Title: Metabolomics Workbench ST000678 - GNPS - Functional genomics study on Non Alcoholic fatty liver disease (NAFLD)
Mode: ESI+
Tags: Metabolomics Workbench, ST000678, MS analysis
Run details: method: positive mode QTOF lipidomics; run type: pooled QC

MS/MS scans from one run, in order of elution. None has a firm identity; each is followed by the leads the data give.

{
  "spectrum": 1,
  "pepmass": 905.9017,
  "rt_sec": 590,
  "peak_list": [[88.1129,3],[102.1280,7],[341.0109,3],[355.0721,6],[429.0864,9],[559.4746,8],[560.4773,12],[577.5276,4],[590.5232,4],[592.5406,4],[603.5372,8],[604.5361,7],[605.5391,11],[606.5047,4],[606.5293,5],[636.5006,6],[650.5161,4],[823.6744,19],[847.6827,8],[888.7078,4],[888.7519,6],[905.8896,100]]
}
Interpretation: Low-mass fragments fit 102.1280 C6H16N+, 88.1129 C5H14N+.

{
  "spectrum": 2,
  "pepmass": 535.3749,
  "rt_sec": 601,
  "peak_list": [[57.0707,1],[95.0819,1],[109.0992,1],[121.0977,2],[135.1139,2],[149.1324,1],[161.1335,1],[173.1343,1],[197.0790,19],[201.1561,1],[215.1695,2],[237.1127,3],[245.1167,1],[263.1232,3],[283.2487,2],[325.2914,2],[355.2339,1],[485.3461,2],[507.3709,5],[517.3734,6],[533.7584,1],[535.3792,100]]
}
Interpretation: Low-mass fragments fit 149.1324 C11H17+, 57.0707 C4H9+.

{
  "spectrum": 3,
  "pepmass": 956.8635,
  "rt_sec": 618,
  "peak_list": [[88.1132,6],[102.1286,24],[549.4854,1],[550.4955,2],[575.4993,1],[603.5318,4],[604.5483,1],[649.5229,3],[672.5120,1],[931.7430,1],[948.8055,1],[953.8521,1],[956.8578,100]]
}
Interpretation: Tentative composition C61H114NO6+. A better scan would help confirm this.
